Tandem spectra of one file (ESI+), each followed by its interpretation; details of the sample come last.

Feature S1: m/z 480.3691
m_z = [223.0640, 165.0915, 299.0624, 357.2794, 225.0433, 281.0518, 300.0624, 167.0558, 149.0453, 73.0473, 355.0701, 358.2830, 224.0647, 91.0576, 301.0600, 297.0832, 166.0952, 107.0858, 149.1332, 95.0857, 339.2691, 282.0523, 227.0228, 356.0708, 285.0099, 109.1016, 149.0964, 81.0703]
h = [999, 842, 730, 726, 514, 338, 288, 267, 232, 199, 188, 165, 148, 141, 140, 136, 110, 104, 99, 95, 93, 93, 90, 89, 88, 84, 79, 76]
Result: Fragments with one fitting formula: 149.1332 C11H17+, 149.0964 C10H13O+, 149.0453 C5H9O5+, 109.1016 C8H13+, 107.0858 C8H11+, 95.0857 C7H11+, 81.0703 C6H9+. It comes off at 6.4 min.

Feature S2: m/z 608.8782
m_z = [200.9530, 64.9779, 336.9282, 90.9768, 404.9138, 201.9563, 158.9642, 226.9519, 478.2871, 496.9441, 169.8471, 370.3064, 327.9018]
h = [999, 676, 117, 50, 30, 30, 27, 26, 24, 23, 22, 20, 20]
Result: Likely inorganic or metal-containing ion. It comes off at 6.4 min.

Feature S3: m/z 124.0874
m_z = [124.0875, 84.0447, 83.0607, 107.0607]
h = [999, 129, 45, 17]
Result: The ion is C6H10N3+. It comes off at 6.4 min.

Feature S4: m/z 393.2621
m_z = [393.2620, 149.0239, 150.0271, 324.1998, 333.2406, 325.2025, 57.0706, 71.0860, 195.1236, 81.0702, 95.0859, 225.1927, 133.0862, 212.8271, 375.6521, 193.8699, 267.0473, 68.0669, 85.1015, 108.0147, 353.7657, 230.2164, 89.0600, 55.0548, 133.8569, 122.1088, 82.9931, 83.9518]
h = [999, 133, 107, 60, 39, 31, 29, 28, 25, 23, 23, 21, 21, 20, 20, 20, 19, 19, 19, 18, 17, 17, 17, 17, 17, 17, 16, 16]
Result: Likely formula C21H38O5 ([M+Na]+, ion C21H38NaO5+). It comes off at 6.4 min.

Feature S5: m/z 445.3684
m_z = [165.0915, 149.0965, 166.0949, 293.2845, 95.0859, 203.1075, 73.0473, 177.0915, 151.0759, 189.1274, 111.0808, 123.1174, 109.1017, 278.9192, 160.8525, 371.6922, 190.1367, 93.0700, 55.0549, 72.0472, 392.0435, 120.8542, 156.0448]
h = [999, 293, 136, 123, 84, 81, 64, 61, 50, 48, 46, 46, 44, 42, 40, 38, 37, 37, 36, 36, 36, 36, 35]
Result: Likely formula C29H48O3 ([M+H]+, ion C29H49O3+). Likely class: Prenol lipids. It comes off at 6.4 min.
Peak formulas, by exact mass: 293.2845 = C20H37O+ | 203.1075 = C13H15O2+ | 189.1274 = C13H17O+ | 177.0915 = C11H13O2+ | 165.0915 = C10H13O2+ | 151.0759 = C9H11O2+ | 149.0965 = C10H13O+ | 123.1174 = C9H15+ | 111.0808 = C7H11O+ | 109.1017 = C8H13+ | 95.0859 = C7H11+
Chance of each structure for C29H48O3 [M+H]+: Cc1c(C)c2c(c(C)c1O)CC(=O)C(C)(CCCC(C)CCCC(C)CCCC(C)C)O2 (0.06) | Cc1c(C)c2c(c(C)c1O)CCC(C)(CCCC(C)CCCC(C)CCCC(C)C=O)O2 (in silico) (0.03) | Cc1c(C)c2c(c(C)c1O)CCC(C)(C(=O)CCC(C)CCCC(C)CCCC(C)C)O2 (in silico) (0.03) | not listed (0.88)

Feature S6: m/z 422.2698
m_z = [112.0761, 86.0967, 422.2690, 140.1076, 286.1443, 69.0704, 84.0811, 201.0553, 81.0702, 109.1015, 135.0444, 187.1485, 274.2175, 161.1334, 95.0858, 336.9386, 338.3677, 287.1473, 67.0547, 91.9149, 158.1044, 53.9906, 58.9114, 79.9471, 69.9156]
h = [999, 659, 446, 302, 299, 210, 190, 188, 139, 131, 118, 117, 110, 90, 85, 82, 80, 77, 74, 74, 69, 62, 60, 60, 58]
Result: Likely formula C27H35NO3 ([M+H]+, ion C27H36NO3+). It comes off at 6.4 min.
Peak formulas, by exact mass: 422.2690 = C27H36NO3+ precursor | 286.1443 = C17H20NO3+ | 274.2175 = C18H28NO+ | 201.0553 = C12H9O3+ | 187.1485 = C14H19+ | 161.1334 = C12H17+ | 140.1076 = C8H14NO+ | 135.0444 = C8H7O2+ | 112.0761 = C6H10NO+ | 109.1015 = C8H13+ | 95.0858 = C7H11+ | 86.0967 = C5H12N+ | 84.0811 = C5H10N+ | 81.0702 = C6H9+ | 69.0704 = C5H9+ | 67.0547 = C5H7+
Chance of each structure for C27H35NO3 [M+H]+: CC(C)=CCCC1=CCC(C=Cc2ccc3c(c2)OCO3)C(C(=O)N2CCCCC2)C1 (in silico) (0.10) | not listed (0.90)

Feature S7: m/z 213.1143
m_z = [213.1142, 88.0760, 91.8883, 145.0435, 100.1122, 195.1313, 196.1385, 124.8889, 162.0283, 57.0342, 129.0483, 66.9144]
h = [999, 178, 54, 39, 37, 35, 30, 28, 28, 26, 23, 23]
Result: Fragments with one fitting formula: 100.1122 C6H14N+, 57.0342 C3H5O+. It comes off at 6.4 min.

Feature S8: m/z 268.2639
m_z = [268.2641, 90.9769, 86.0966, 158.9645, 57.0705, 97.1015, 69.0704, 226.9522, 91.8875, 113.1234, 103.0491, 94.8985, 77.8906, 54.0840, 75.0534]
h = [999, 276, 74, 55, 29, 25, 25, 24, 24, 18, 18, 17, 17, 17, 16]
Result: Fragments with one fitting formula: 97.1015 C7H13+, 86.0966 C5H12N+, 69.0704 C5H9+, 57.0705 C4H9+. It comes off at 6.5 min.

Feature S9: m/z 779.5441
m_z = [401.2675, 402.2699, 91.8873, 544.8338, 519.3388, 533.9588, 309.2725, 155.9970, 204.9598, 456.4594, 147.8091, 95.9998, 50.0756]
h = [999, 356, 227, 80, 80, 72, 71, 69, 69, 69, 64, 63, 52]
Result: Best ion formula, uncertain: C46H76NaO8+. Another ion of the same compound would help confirm this. It comes off at 6.5 min.
Peak formulas, by exact mass: 401.2675 = C23H38NaO4+

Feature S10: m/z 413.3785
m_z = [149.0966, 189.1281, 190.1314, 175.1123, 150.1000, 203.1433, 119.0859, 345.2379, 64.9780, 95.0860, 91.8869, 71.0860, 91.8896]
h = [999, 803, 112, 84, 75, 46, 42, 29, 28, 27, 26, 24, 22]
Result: Tentatively alpha-Tocopherol, Cc1c(C)c2c(c(C)c1O)CCC(C)(CCCC(C)CCCC(C)CCCC(C)C)O2 or a related isomer (C29H50O2, [M+H-H2O]+). Likely class: Prenol lipids. It comes off at 6.5 min.
Peak formulas, by exact mass: 203.1433 = C14H19O+ | 189.1281 = C13H17O+ | 175.1123 = C12H15O+ | 149.0966 = C10H13O+ | 119.0859 = C9H11+
Chance of each structure: alpha-Tocopherol, Cc1c(C)c2c(c(C)c1O)CCC(C)(CCCC(C)CCCC(C)CCCC(C)C)O2 as [M+H-H2O]+ (0.60) | 2,5,7,8-tetramethyl-2-(4,8,12-trimethyltridecyl)chromene, Cc1cc(C)c2c(c1C)OC(C)(CCCC(C)CCCC(C)CCCC(C)C)C=C2 as [M+H]+ (in silico) (0.04) | 2-hexadecyl-2,5,7,8-tetramethyl-3,4-dihydrochromen-6-ol, CCCCCCCCCCCCCCCCC1(C)CCc2c(C)c(O)c(C)c(C)c2O1 as [M+H-H2O]+ (0.03) | Cc1cc(C)c2c(c1C)OC(C)(CCCC(C)CCCC(C)CCCC(C)C)C(O)C2 as [M+H-H2O]+ (0.03) | Cc1c(C)c2c(c(C)c1O)CC(C)(CCCC(C)CCCC(C)CCCC(C)C)OC2 as [M+H-H2O]+ (0.03) | not listed (0.27)

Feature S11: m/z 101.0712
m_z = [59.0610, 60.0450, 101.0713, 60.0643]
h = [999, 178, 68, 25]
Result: Likely formula C4H8N2O ([M+H]+, ion C4H9N2O+). Likely class: Carboxylic acids and derivatives. It comes off at 6.6 min.
Peak formulas, by exact mass: 101.0713 = C4H9N2O+ precursor | 60.0450 = C2H6NO+ (loss of C2H3N) | 59.0610 = C2H7N2+ (loss of C2H2O)
Chance of each structure for C4H8N2O [M+H]+: N-(1-aminoethylidene)acetamide, CC(=O)N=C(C)N (0.20) | N-(methyliminomethyl)acetamide, CN=CNC(C)=O (0.05) | not listed (0.75)

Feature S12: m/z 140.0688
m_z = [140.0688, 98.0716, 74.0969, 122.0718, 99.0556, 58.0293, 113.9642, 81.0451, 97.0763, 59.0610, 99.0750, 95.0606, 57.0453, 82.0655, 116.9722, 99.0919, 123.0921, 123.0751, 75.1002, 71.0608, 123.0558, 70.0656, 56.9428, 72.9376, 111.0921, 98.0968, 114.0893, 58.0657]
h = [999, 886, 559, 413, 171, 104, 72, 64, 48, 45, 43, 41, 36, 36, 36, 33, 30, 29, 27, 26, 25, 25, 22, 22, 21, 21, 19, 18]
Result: Fragments with one fitting formula: 99.0556 C4H7N2O+, 98.0716 C4H8N3+, 81.0451 C4H5N2+, 59.0610 C2H7N2+, 58.0293 C2H4NO+. It comes off at 6.6 min.

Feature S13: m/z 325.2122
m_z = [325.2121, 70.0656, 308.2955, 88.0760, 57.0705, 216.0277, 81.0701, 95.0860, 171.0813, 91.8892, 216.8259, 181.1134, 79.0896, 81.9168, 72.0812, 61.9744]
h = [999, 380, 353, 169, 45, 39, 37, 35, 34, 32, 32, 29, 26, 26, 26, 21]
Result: Fragments with one fitting formula: 95.0860 C7H11+, 88.0760 C4H10NO+, 81.0701 C6H9+, 72.0812 C4H10N+, 70.0656 C4H8N+, 57.0705 C4H9+. It comes off at 6.6 min.

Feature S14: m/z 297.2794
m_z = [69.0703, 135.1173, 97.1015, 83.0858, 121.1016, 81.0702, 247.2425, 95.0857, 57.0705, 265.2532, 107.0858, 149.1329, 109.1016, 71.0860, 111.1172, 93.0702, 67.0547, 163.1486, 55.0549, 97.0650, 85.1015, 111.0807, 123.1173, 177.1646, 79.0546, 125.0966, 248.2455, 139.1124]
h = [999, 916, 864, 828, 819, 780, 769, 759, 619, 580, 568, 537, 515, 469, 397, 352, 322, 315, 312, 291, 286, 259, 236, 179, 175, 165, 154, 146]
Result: A weak lead: FA 18:1 methyl ester, C19H36O2, [M+H]+. It comes off at 6.7 min.
Peak formulas, by exact mass: 265.2532 = C18H33O+ (loss of CH4O) | 247.2425 = C18H31+ (loss of CH6O2) | 163.1486 = C12H19+ | 149.1329 = C11H17+ | 139.1124 = C9H15O+ | 135.1173 = C10H15+ | 125.0966 = C8H13O+ | 123.1173 = C9H15+ | 121.1016 = C9H13+ | 111.1172 = C8H15+ | 111.0807 = C7H11O+ | 109.1016 = C8H13+ | 107.0858 = C8H11+ | 97.1015 = C7H13+ | 97.0650 = C6H9O+ | 95.0857 = C7H11+ | 93.0702 = C7H9+ | 85.1015 = C6H13+ | 83.0858 = C6H11+ | 81.0702 = C6H9+ | 79.0546 = C6H7+ | 71.0860 = C5H11+ | 69.0703 = C5H9+ | 67.0547 = C5H7+ | 57.0705 = C4H9+ | 55.0549 = C4H7+

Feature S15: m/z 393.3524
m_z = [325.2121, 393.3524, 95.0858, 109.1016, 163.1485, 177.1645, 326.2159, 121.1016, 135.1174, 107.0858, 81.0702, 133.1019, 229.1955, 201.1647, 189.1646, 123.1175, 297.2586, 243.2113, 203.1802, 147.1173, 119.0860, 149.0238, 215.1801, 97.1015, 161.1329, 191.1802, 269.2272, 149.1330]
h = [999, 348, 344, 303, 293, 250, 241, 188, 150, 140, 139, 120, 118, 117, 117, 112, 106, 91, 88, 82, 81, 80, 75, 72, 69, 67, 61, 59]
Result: The ion is C29H45+. Another ion of the same compound would help confirm this. It comes off at 6.7 min.
Peak formulas, by exact mass: 393.3524 = C29H45+ precursor | 297.2586 = C22H33+ (loss of C7H12) | 269.2272 = C20H29+ | 243.2113 = C18H27+ | 229.1955 = C17H25+ | 215.1801 = C16H23+ | 203.1802 = C15H23+ | 201.1647 = C15H21+ | 191.1802 = C14H23+ | 189.1646 = C14H21+ | 177.1645 = C13H21+ | 163.1485 = C12H19+ | 161.1329 = C12H17+ | 149.1330 = C11H17+ | 147.1173 = C11H15+ | 135.1174 = C10H15+ | 133.1019 = C10H13+ | 123.1175 = C9H15+ | 121.1016 = C9H13+ | 119.0860 = C9H11+ | 109.1016 = C8H13+ | 107.0858 = C8H11+ | 97.1015 = C7H13+ | 95.0858 = C7H11+ | 81.0702 = C6H9+

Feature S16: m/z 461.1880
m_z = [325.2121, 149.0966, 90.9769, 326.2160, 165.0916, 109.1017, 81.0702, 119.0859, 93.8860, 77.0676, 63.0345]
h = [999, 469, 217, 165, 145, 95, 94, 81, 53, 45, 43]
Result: Fragments with one fitting formula: 149.0966 C10H13O+, 119.0859 C9H11+, 109.1017 C8H13+, 81.0702 C6H9+. It comes off at 6.7 min.

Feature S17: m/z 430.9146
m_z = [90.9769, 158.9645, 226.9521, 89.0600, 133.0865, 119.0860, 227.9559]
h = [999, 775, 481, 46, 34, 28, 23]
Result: Probably not a sample metabolite as such: salt cluster ion, C6H6O12Na7+. It comes off at 6.7 min.

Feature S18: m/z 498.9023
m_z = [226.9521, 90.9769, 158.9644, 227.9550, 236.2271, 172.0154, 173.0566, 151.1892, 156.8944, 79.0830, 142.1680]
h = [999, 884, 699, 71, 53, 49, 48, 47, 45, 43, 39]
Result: Probably not a sample metabolite as such: salt cluster ion, C7H3O10F6Na6+. It comes off at 6.7 min.

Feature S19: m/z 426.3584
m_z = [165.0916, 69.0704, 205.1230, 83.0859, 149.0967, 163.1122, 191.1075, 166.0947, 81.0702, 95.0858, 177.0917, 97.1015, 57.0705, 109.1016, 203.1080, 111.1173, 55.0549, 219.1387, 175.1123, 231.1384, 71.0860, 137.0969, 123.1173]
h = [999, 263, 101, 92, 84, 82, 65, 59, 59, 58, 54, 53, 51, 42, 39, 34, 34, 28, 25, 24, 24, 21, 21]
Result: Best ion formula, uncertain: C25H48NO4+. A better scan would help confirm this. It comes off at 6.7 min.
Peak formulas, by exact mass: 205.1230 = C13H17O2+ | 191.1075 = C12H15O2+ | 177.0917 = C11H13O2+ | 165.0916 = C10H13O2+ | 163.1122 = C11H15O+ | 149.0967 = C10H13O+ | 109.1016 = C8H13+ | 97.1015 = C7H13+ | 95.0858 = C7H11+ | 83.0859 = C6H11+ | 81.0702 = C6H9+ | 69.0704 = C5H9+ | 57.0705 = C4H9+

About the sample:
Organism or sample type: Homo sapiens
MS platform: Q Exactive
Preparation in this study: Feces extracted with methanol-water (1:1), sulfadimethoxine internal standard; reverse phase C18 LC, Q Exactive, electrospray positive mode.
Treatment: vegan diet
Extract: methanol-water (1:1)
Method: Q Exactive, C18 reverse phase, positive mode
Material: feces
Material form: aqueous
Study: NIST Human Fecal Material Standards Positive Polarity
